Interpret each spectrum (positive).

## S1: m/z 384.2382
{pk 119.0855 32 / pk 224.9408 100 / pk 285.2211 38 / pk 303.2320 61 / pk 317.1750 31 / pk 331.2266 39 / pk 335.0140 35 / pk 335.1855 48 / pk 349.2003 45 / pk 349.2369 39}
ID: Ion C20H34NO6+, likely [M+NH4]+ of C20H30O6; structure open. Confidence 0.81. Observed at 9.3 min.
Fragment ions: 335.1855 C19H27O5+ | 317.1750 C19H25O4+ | 119.0855 C9H11+

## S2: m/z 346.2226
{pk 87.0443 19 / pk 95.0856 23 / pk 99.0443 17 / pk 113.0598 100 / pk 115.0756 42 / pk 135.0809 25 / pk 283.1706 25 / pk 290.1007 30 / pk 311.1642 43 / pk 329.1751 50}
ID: Ion C17H32NO6+, likely [M+NH4]+ of C17H28O6; structure open. This scan alone may not settle the call. Confidence 0.89. Observed at 9.3 min.
Fragment ions: 135.0809 C9H11O+ | 115.0756 C6H11O2+ | 113.0598 C6H9O2+ | 99.0443 C5H7O2+ | 95.0856 C7H11+ | 87.0443 C4H7O2+

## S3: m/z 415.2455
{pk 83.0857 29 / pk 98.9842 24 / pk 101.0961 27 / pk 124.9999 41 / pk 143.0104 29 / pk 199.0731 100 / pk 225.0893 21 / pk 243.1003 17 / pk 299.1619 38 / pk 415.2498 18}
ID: Likely bis(2-butoxyethyl) 2-(3-hydroxybutoxy)ethyl phosphate, CCCCOCCOP(=O)(OCCOCCCC)OCCOCCC(C)O or a close isomer (C18H39O8P, [M+H]+). Class: Organic phosphoric acids and derivatives. Confidence 0.79. Observed at 9.3 min.
Fragment ions: 415.2498 precursor | 299.1619 C12H28O6P+ | 243.1003 C8H20O6P+ | 225.0893 C8H18O5P+ | 199.0731 C6H16O5P+ | 143.0104 C2H8O5P+ | 124.9999 C2H6O4P+ | 101.0961 C6H13O+ | 98.9842 H4O4P+ | 83.0857 C6H11+

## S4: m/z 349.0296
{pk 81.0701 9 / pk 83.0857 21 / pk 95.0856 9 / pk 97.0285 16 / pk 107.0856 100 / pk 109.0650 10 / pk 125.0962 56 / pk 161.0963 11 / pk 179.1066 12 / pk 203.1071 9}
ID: Small ions: 125.0962 C8H13O+, 109.0650 C7H9O+, 107.0856 C8H11+, 97.0285 C5H5O2+, 95.0856 C7H11+, 83.0857 C6H11+, 81.0701 C6H9+. Tentative formulas, best first: C14H14BrN4O2+, score 0.29. Observed at 9.4 min.

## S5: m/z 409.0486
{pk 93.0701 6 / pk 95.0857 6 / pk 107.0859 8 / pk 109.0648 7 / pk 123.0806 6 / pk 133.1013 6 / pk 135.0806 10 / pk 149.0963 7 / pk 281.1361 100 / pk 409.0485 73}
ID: Small ions: 149.0963 C10H13O+, 135.0806 C9H11O+, 133.1013 C10H13+, 123.0806 C8H11O+, 109.0648 C7H9O+, 107.0859 C8H11+, 95.0857 C7H11+, 93.0701 C7H9+. Observed at 9.4 min.

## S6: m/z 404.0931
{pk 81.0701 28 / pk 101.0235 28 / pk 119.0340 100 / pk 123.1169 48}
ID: Tentative formulas, best first: C10H24NNaO12P+, score 0.53. If right, neutral C10H24NO12P, [M+Na]+. Under C10H24NNaO12P+: peaks explained: 123.1169 C9H15+, 119.0340 C4H7O4+, 101.0235 C4H5O3+, 81.0701 C6H9+. Observed at 9.4 min.

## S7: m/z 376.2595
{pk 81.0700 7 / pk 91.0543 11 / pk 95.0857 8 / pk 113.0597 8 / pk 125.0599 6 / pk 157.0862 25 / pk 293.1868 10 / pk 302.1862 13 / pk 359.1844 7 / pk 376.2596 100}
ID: Ion C21H34N3O3+, likely [M+H]+ of C21H33N3O3; structure open. This scan alone may not settle the call. Confidence 0.78. Observed at 9.4 min.
Fragment ions: 376.2596 precursor | 302.1862 C17H24N3O2+ | 293.1868 C16H25N2O3+ | 157.0862 C8H13O3+ | 125.0599 C7H9O2+ | 113.0597 C6H9O2+ | 95.0857 C7H11+ | 91.0543 C7H7+ | 81.0700 C6H9+
Candidates for C21H33N3O3 [M+H]+, with the chance of each: CC(C)(C)C(=O)Nc1cc(NC(=O)C(C)(C)C)cc(NC(=O)C(C)(C)C)c1 0.19 | other 0.81

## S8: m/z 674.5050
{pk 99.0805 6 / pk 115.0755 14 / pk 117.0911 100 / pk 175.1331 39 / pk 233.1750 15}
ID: Likely PPG (11), CC(O)COC(C)COC(C)COC(C)COC(C)COC(C)COC(C)COC(C)COC(C)COC(C)COC(C)CO (C33H68O12, [M+NH4]+). Class: Organooxygen compounds. Confidence 0.71. Observed at 9.4 min.
Fragment ions: 233.1750 C12H25O4+ | 175.1331 C9H19O3+ | 117.0911 C6H13O2+ | 115.0755 C6H11O2+ | 99.0805 C6H11O+
Candidates for C33H68O12 [M+NH4]+, with the chance of each: PPG (11), CC(O)COC(C)COC(C)COC(C)COC(C)COC(C)COC(C)COC(C)COC(C)COC(C)COC(C)CO 0.71 | other 0.29

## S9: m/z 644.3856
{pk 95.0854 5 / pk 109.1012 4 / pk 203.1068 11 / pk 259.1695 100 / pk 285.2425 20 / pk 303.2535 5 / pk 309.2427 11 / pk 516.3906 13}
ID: Tentative composition C29H58NO14+. Observed at 9.4 min.
Fragment ions: 309.2427 C19H33O3+ | 303.2535 C17H35O4+ | 285.2425 C17H33O3+ | 259.1695 C17H23O2+ | 203.1068 C13H15O2+ | 109.1012 C8H13+ | 95.0854 C7H11+

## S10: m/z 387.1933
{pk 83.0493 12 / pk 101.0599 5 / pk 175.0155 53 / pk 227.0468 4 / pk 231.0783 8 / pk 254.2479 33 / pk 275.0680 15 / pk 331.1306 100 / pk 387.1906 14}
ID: Ion C21H27N2O5+, likely [M+H]+ of C21H26N2O5; structure open. Observed at 9.5 min.

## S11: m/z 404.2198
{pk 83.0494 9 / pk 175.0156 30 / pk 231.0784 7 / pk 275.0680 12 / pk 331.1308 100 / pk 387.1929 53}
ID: Reads as metal adduct ion. Confidence 0.57. Observed at 9.5 min.

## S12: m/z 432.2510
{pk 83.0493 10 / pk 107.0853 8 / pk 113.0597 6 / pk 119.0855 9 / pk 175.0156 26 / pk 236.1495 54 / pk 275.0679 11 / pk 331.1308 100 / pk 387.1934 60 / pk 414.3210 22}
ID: Losses from the precursor: C2H7N to 387.1934. Small ions: 119.0855 C9H11+, 113.0597 C6H9O2+, 107.0853 C8H11+, 83.0493 C5H7O+. Tentative formulas, best first: C21H39NO6P+, score 0.37. Observed at 9.5 min.

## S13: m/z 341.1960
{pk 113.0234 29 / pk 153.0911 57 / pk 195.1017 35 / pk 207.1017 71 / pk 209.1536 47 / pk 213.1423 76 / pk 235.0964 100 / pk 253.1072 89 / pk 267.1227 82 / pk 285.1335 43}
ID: The ion is C18H29O6+. Confidence 0.91. Observed at 9.5 min.
Fragment ions: 285.1335 C14H21O6+ | 267.1227 C14H19O5+ | 253.1072 C13H17O5+ | 209.1536 C13H21O2+ | 207.1017 C12H15O3+ | 195.1017 C11H15O3+ | 153.0911 C9H13O2+ | 113.0234 C5H5O3+

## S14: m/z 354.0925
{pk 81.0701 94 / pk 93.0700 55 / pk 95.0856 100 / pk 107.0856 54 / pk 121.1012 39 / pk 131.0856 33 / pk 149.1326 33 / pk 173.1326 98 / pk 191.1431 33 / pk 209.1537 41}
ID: Small ions: 149.1326 C11H17+, 131.0856 C10H11+, 121.1012 C9H13+, 107.0856 C8H11+, 95.0856 C7H11+, 93.0700 C7H9+, 81.0701 C6H9+. Tentative formulas, best first: C17H21ClNO3S+, score 0.44. Observed at 9.5 min.

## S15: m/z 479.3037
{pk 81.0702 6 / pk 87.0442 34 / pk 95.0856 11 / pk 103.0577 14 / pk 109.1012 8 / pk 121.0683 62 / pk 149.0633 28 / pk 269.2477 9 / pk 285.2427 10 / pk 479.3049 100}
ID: Tentative formulas, best first: C24H47O7S+, score 0.74. If right, neutral C24H46O7S, [M+H]+. Under C24H47O7S+: main product ions: 285.2427 C17H33O3+, 269.2477 C17H33O2+, 149.0633 C6H13O2S+, 121.0683 C5H13OS+, 109.1012 C8H13+, 103.0577 C5H11S+, 95.0856 C7H11+, 87.0442 C4H7O2+, 81.0702 C6H9+. Observed at 9.5 min.

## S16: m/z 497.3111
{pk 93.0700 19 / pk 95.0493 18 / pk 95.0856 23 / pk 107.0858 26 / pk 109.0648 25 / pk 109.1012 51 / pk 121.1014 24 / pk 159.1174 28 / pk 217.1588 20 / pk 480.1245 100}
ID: The ion is C27H45O8+. This scan alone may not settle the call. Confidence 0.96. Observed at 9.5 min.
Fragment ions: 217.1588 C15H21O+ | 159.1174 C12H15+ | 121.1014 C9H13+ | 109.1012 C8H13+ | 109.0648 C7H9O+ | 107.0858 C8H11+ | 95.0856 C7H11+ | 95.0493 C6H7O+ | 93.0700 C7H9+

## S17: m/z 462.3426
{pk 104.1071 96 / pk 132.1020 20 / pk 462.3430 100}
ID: [M+H]+ of C24H47NO7; a weak lead is LDGCC 14:0, CCCCCCCCCCCCCC(=O)OCC(O)COC(OCC[N+](C)(C)C)C(=O)[O-] or something close to it. Confidence 0.63. Observed at 9.6 min.
Fragment ions: 462.3430 precursor | 132.1020 C6H14NO2+ | 104.1071 C5H14NO+
Candidates for C24H47NO7 [M+H]+, with the chance of each: LDGCC 14:0, CCCCCCCCCCCCCC(=O)OCC(O)COC(OCC[N+](C)(C)C)C(=O)[O-] 0.63 | other 0.37

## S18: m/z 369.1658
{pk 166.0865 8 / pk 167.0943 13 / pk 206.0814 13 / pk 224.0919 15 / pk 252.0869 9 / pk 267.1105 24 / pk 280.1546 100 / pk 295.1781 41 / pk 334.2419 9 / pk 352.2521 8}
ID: Tentative formulas, best first: C17H25N2O7+, score 0.56. If right, neutral C17H24N2O7, [M+H]+. Under C17H25N2O7+: fragment formulas: 280.1546 C15H22NO4+, 252.0869 C12H14NO5+, 224.0919 C11H14NO4+, 206.0814 C11H12NO3+, 166.0865 C9H12NO2+. Observed at 9.6 min.

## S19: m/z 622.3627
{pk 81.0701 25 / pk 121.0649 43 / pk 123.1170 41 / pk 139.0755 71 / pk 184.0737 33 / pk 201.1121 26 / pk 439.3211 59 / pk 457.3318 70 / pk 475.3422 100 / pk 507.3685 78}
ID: Small ions: 139.0755 C8H11O2+, 123.1170 C9H15+, 121.0649 C8H9O+, 81.0701 C6H9+. Tentative formulas, best first: C30H58NO8P2+, score 0.19. Observed at 9.6 min.

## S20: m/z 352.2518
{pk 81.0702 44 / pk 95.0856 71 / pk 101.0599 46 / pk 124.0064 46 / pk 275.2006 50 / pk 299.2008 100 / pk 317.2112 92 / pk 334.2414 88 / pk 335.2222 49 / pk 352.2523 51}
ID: Tentative composition C17H38NO4S+. Confidence 0.64. Observed at 9.6 min.
Fragment ions: 352.2523 precursor | 334.2414 C17H36NO3S+ | 124.0064 C2H6NO3S+ | 101.0599 C5H9O2+ | 95.0856 C7H11+ | 81.0702 C6H9+

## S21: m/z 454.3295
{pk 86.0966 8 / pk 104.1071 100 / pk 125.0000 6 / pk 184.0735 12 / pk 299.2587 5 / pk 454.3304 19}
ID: Probably LPC O-14:0, C22H48NO6P, as [M+H]+. Confidence 0.72. Observed at 9.6 min.
Fragment ions: 454.3304 precursor | 299.2587 C18H35O3+ | 184.0735 C5H15NO4P+ | 125.0000 C2H6O4P+ | 104.1071 C5H14NO+ | 86.0966 C5H12N+

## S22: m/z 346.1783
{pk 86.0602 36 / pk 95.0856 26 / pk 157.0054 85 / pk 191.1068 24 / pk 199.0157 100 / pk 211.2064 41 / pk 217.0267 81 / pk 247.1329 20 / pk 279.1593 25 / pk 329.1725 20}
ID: Reads as metal adduct ion. Confidence 0.50. Observed at 9.6 min.

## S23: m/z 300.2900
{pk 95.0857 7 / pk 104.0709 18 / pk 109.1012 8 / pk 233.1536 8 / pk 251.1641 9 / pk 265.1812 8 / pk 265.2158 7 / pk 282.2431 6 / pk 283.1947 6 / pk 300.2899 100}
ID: Tentative composition C18H38NO2+. Confidence 0.89. Observed at 9.7 min.
Fragment ions: 300.2899 precursor | 109.1012 C8H13+ | 104.0709 C4H10NO2+ | 95.0857 C7H11+

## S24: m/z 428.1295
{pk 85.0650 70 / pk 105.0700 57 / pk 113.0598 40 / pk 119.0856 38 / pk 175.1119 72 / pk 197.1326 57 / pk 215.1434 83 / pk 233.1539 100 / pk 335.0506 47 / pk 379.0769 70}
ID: Small ions: 119.0856 C9H11+, 113.0598 C6H9O2+, 105.0700 C8H9+, 85.0650 C5H9O+. Tentative formulas, best first: C17H22N3O10+, score 0.22. Observed at 9.7 min.

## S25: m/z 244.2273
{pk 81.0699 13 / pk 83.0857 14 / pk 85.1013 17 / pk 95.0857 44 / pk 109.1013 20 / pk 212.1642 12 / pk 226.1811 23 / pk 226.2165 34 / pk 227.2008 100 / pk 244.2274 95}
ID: Likely N-lauroylethanolamine, CCCCCCCCCCCC(=O)NCCO or a close isomer (C14H29NO2, [M+H]+). Class: Organonitrogen compounds. Confidence 0.70. Observed at 9.7 min.
Fragment ions: 244.2274 precursor | 227.2008 C14H27O2+ | 226.2165 C14H28NO+ | 109.1013 C8H13+ | 95.0857 C7H11+ | 85.1013 C6H13+ | 83.0857 C6H11+ | 81.0699 C6H9+

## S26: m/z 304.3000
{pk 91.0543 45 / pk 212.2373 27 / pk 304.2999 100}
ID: [M]+ of C21H38N: Benzododecinium, CCCCCCCCCCCC[N+](C)(C)Cc1ccccc1, or an isomer much like it. Class: Benzene and substituted derivatives. Confidence 0.97. Observed at 9.7 min.
Fragment ions: 304.2999 precursor | 212.2373 C14H30N+ | 91.0543 C7H7+
Candidates for C21H38N [M]+, with the chance of each: Benzododecinium, CCCCCCCCCCCC[N+](C)(C)Cc1ccccc1 0.97 | other 0.03

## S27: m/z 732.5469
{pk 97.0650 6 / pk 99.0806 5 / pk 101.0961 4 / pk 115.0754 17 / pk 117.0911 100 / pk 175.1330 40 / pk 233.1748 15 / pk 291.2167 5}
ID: Likely PPG (12), CC(O)COC(C)COC(C)COC(C)COC(C)COC(C)COC(C)COC(C)COC(C)COC(C)COC(C)COC(C)CO (C36H74O13, [M+NH4]+). Class: Organooxygen compounds. Confidence 0.89. Observed at 9.7 min.
Fragment ions: 291.2167 C15H31O5+ | 233.1748 C12H25O4+ | 175.1330 C9H19O3+ | 117.0911 C6H13O2+ | 115.0754 C6H11O2+ | 101.0961 C6H13O+ | 99.0806 C6H11O+ | 97.0650 C6H9O+
Candidates for C36H74O13 [M+NH4]+, with the chance of each: PPG (12), CC(O)COC(C)COC(C)COC(C)COC(C)COC(C)COC(C)COC(C)COC(C)COC(C)COC(C)COC(C)CO 0.89 | other 0.11

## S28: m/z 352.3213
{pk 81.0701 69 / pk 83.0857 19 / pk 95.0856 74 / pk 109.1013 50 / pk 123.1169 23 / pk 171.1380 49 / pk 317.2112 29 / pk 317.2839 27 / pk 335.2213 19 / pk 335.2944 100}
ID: Ion C22H42NO2+, likely [M+NH4]+ of C22H38O2; structure open. Confidence 0.75. Observed at 9.7 min.
Fragment ions: 335.2944 C22H39O2+ | 317.2839 C22H37O+ | 171.1380 C10H19O2+ | 123.1169 C9H15+ | 109.1013 C8H13+ | 95.0856 C7H11+ | 83.0857 C6H11+ | 81.0701 C6H9+

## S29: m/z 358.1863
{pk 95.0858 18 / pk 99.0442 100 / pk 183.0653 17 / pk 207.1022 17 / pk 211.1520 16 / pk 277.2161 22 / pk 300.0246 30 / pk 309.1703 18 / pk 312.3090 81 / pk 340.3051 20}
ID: Ion C17H28NO7+, likely [M+NH4]+ of C17H24O7; structure open. This scan alone may not settle the call. Confidence 0.85. Observed at 9.7 min.
Fragment ions: 207.1022 C12H15O3+ | 183.0653 C9H11O4+ | 99.0442 C5H7O2+ | 95.0858 C7H11+

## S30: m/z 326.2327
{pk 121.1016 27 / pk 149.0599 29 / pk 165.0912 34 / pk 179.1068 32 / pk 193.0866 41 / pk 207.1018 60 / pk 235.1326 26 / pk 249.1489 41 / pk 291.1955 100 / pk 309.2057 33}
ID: Tentative composition C18H32NO4+. Confidence 0.90. Observed at 9.7 min.
Fragment ions: 309.2057 C18H29O4+ | 291.1955 C18H27O3+ | 249.1489 C15H21O3+ | 179.1068 C11H15O2+ | 165.0912 C10H13O2+ | 149.0599 C9H9O2+ | 121.1016 C9H13+

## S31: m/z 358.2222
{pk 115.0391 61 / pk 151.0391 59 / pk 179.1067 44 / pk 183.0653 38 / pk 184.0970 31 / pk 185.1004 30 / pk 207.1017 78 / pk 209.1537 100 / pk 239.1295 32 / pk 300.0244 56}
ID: The ion is C18H32NO6+. This scan alone may not settle the call. Confidence 0.96. Observed at 9.8 min.
Fragment ions: 209.1537 C13H21O2+ | 184.0970 C9H14NO3+ | 183.0653 C9H11O4+ | 179.1067 C11H15O2+ | 151.0391 C8H7O3+ | 115.0391 C5H7O3+

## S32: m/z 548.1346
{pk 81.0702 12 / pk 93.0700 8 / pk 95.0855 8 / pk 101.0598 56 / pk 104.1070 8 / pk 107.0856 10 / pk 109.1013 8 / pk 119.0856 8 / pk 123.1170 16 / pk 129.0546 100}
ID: Tentative formulas, best first: C32H22NO8+, score 0.62. Under C32H22NO8+: peaks explained: 129.0546 C6H9O3+, 93.0700 C7H9+, 81.0702 C6H9+. Observed at 9.8 min.

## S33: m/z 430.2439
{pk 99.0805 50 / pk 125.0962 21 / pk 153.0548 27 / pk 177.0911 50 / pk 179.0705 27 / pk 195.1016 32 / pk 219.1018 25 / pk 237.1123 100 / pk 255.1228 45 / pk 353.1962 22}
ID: Tentative composition C21H36NO8+. Confidence 0.53. Observed at 9.8 min.
Fragment ions: 353.1962 C19H29O6+ | 255.1228 C13H19O5+ | 237.1123 C13H17O4+ | 219.1018 C13H15O3+ | 195.1016 C11H15O3+ | 179.0705 C10H11O3+ | 177.0911 C11H13O2+ | 153.0548 C8H9O3+ | 125.0962 C8H13O+ | 99.0805 C6H11O+

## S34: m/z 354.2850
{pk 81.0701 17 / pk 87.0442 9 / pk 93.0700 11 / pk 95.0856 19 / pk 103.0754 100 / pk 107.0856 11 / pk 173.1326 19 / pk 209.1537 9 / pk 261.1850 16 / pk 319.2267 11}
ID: Tentative composition C17H40NO6+. The call may need more than this one scan. Confidence 0.70. Observed at 9.8 min.
Fragment ions: 173.1326 C13H17+ | 107.0856 C8H11+ | 103.0754 C5H11O2+ | 95.0856 C7H11+ | 93.0700 C7H9+ | 87.0442 C4H7O2+ | 81.0701 C6H9+
Candidates for C17H36O6 [M+NH4]+, with the chance of each: CCOCC(C)OCC(C)OCC(C)OCC(C)OCC(C)O 0.11 | CCOC(C)COC(C)COC(C)COC(C)COC(C)CO 0.03 | other 0.86

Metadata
Source given for the study: Ocean Environmental Samples
MS platform: Q Exactive
Method: Q Exactive LC-MS
Title: 220420 PlumesBlooms EnvMetabOrbi
MassIVE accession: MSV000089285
